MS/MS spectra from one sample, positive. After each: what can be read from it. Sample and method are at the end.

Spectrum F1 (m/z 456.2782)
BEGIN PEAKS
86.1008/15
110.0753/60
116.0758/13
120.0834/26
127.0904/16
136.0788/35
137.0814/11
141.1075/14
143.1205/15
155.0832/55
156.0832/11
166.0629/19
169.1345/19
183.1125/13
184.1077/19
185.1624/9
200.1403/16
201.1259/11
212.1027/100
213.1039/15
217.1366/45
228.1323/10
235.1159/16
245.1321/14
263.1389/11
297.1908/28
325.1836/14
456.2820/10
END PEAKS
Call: Ion formula probably C21H38N5O6+. This scan alone may not settle the call. tR 210 s.

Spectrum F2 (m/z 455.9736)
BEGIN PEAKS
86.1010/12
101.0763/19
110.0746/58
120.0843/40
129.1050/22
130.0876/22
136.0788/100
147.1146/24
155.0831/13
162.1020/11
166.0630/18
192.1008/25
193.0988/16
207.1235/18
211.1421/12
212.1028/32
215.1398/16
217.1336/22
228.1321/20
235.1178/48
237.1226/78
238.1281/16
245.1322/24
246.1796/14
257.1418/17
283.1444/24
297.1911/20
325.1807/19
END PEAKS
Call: Formula: undetermined. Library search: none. tR 211 s.

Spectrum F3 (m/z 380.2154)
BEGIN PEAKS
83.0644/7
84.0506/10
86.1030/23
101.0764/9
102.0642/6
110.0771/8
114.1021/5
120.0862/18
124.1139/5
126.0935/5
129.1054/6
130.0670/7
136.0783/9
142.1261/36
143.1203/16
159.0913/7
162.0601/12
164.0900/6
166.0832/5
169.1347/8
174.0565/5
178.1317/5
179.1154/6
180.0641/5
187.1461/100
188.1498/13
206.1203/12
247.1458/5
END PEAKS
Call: Ion formula probably C19H30N3O5+. Much of the strong signal is not assigned to this ion. tR 211 s.

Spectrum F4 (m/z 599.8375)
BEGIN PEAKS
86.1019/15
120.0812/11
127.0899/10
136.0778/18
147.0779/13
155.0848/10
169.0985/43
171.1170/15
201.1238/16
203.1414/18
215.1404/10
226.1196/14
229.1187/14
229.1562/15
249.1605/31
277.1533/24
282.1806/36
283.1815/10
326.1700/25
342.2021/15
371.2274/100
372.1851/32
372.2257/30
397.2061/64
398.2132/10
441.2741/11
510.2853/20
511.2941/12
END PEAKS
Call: Low-mass fragments fit 169.0985 C8H13N2O2+, 120.0812 C8H10N+. Formula: undetermined. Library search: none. tR 212 s.

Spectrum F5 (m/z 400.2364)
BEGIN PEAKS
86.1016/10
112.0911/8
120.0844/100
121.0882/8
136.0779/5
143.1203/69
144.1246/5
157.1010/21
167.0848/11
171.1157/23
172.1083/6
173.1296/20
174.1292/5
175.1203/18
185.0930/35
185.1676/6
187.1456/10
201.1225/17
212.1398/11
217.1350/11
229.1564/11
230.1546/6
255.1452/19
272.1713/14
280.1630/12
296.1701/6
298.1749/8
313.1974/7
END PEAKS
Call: Low-mass fragments fit 173.1296 C8H17N2O2+. Formula: undetermined. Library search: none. tR 212 s.

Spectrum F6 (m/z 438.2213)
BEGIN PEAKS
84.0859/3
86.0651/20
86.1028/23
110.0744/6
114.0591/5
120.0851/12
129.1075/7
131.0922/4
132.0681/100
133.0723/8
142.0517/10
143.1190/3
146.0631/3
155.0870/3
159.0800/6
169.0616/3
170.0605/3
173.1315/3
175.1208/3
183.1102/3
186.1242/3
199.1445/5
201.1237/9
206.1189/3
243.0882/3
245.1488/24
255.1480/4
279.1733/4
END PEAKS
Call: Ion formula probably C21H32N3O7+. Estimated probability 0.69. tR 213 s.
Candidates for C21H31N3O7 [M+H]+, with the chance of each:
- 0.10 CC(C)CC(NC(=O)C(N)CC(CO)C(=O)O)C(=O)NC(Cc1ccccc1)C(=O)O (in silico)
- 0.90 other
Peak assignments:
- 132.0681: C8H8N2+•
- 199.1445: C10H19N2O2+
- 201.1237: C9H17N2O3+

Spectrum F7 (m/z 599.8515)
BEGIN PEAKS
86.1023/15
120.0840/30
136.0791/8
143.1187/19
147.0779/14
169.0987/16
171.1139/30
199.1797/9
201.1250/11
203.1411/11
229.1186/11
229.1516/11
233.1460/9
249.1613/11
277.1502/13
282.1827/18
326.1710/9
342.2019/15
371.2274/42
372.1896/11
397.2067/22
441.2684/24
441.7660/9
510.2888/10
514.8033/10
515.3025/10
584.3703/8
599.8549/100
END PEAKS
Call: Low-mass fragments fit 171.1139 C8H15N2O2+, 143.1187 C7H15N2O+. Formula: undetermined. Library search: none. tR 213 s.

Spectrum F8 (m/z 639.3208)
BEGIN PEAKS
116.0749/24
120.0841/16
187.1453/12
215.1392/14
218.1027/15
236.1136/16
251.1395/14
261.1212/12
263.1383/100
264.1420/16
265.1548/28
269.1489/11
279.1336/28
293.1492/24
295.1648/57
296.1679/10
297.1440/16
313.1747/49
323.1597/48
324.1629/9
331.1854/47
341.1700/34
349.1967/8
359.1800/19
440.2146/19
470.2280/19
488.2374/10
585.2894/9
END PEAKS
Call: Ion formula probably C30H47N4O11+. Estimated probability 0.64. tR 213 s.
Candidates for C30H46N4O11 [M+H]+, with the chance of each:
- 0.14 CC(C)CC(NC(=O)C(NCC(=O)C(O)C(O)C(O)CO)C(C)O)C(=O)NC(Cc1ccccc1)C(=O)N1CCCC1C(=O)O (in silico)
- 0.86 other
Peak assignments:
- 187.1453: C9H19N2O2+
- 218.1027: C9H16NO5+
- 236.1136: C9H18NO6+
- 251.1395: C13H19N2O3+
- 261.1212: C9H17N4O5+
- 349.1967: C27H25+
- 359.1800: C11H27N4O9+
- 440.2146: C18H34NO11+
- 470.2280: C22H34N2O9+•

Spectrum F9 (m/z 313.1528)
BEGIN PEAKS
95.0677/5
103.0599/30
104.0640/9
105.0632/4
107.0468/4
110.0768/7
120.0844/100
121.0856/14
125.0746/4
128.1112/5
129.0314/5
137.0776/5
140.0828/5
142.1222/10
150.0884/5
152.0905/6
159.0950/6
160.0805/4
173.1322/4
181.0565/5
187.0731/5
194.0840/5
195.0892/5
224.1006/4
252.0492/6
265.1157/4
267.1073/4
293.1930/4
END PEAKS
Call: C18H21N2O3+; most likely C18H20N2O3 as [M+H]+. No structure assigned. Much of the strong signal is not assigned to this ion. tR 215 s.

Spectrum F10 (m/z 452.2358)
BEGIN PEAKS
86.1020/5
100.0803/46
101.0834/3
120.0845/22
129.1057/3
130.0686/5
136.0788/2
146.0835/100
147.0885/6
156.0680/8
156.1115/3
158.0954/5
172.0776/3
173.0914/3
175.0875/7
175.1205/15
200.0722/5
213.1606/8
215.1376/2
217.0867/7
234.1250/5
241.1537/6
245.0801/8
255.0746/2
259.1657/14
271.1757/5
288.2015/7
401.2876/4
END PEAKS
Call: Ion formula probably C22H34N3O7+. This scan alone may not settle the call. tR 217 s.

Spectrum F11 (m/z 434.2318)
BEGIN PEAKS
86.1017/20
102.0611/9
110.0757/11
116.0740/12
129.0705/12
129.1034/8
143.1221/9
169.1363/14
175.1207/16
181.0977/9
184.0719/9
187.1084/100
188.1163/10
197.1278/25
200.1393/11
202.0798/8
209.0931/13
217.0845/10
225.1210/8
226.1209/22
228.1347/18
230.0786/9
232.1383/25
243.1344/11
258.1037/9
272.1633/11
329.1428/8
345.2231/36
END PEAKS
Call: Low-mass fragments fit 129.1034 C6H13N2O+, 129.0705 C10H9+. Formula: undetermined. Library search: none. tR 217 s.

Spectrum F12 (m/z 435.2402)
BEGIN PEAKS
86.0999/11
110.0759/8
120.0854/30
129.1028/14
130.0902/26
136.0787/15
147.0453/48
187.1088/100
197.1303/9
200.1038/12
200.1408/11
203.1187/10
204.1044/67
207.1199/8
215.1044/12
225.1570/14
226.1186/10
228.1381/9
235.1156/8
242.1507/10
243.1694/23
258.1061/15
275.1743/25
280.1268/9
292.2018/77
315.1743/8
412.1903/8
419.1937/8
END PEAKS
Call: Low-mass fragments fit 129.1028 C6H13N2O+. Formula: undetermined. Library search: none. tR 219 s.

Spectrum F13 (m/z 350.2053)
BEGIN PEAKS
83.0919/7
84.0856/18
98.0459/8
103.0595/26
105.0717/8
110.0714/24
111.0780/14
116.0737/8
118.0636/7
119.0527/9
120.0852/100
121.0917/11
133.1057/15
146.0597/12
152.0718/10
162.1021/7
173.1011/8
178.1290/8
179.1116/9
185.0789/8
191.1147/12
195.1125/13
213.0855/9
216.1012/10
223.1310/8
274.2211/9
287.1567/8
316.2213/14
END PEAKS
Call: Ion formula probably C18H28N3O4+. Much of the strong signal is not assigned to this ion. tR 219 s.

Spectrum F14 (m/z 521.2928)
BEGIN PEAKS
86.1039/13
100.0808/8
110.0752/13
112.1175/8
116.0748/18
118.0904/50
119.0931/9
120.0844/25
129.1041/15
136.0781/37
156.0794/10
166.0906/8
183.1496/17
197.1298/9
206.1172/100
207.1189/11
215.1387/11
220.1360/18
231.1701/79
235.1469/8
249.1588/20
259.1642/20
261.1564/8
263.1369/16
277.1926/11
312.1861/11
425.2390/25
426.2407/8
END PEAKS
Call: The ion is C26H41N4O7+. This scan alone may not settle the call. tR 220 s.

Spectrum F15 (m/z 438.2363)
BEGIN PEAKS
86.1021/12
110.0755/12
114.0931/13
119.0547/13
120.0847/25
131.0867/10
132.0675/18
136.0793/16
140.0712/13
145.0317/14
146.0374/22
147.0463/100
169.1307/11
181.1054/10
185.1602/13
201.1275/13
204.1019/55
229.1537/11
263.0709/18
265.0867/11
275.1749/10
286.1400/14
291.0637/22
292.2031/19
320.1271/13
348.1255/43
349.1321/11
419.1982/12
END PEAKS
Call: Ion formula probably C25H32N3O4+. Much of the strong signal is not assigned to this ion. tR 220 s.

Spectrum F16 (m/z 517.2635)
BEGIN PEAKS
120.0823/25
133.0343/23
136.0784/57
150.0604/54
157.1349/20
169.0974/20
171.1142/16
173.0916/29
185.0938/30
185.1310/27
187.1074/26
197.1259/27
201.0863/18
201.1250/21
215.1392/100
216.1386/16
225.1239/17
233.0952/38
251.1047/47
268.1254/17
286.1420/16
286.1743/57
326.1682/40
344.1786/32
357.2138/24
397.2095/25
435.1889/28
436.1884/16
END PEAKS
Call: Ion formula probably C26H37N4O7+. This ion alone may not settle the call. Estimated probability 0.60. tR 221 s.
Peak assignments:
- 120.0823: C8H10N+
- 157.1349: C8H17N2O+
- 169.0974: C8H13N2O2+
- 171.1142: C8H15N2O2+
- 185.0938: C8H13N2O3+
- 197.1259: C5H17N4O4+
- 201.1250: C9H17N2O3+
- 216.1386: C14H18NO+
- 225.1239: C11H17N2O3+
- 233.0952: C15H11N3+•
- 251.1047: C12H15N2O4+
- 268.1254: C21H16+•
- 286.1420: C12H20N3O5+
- 326.1682: C24H22O+•
- 344.1786: C24H24O2+•
- 397.2095: C18H29N4O6+
- 435.1889: C20H27N4O7+
- 436.1884: C24H26N3O5+

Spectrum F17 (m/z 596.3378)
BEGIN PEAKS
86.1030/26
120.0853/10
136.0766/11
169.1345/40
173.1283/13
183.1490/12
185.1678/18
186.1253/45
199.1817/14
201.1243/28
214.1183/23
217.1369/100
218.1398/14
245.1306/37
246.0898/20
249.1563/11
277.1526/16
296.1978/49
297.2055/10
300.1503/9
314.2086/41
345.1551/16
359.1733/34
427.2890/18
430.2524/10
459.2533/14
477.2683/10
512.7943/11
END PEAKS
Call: Low-mass fragments fit 169.1345 C9H17N2O+, 136.0766 C8H10NO+. Formula: undetermined. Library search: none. tR 221 s.

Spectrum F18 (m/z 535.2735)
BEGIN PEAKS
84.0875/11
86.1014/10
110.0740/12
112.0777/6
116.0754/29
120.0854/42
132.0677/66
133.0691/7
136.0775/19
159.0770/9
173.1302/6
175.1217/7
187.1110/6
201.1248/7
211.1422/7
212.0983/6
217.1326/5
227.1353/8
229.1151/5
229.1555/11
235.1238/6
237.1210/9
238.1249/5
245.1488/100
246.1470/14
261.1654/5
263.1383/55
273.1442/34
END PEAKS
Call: Ion formula probably C26H39N4O8+. tR 221 s.

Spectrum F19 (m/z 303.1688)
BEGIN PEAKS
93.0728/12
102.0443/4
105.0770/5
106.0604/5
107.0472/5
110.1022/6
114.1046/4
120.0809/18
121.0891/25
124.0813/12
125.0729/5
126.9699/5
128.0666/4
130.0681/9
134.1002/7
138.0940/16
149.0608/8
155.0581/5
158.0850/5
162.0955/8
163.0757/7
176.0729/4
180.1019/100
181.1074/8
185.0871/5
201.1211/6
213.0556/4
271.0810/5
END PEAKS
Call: C17H23N2O3+; most likely C17H22N2O3 as [M+H]+. No structure assigned. Estimated probability 0.84. tR 229 s.
Peak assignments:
- 120.0809: C8H10N+
- 121.0891: C8H11N+•
- 149.0608: C9H9O2+
- 163.0757: C10H11O2+
- 180.1019: C10H14NO2+

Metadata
Organism: Mus musculus
Mass spectrometer: maXis 4G
Extract: methanol-water (7:3)
Material: colon
Treatment: taurocholic acid gavage
Study: Bile acids gavage experiment
Tags: bile acids, mice
MassIVE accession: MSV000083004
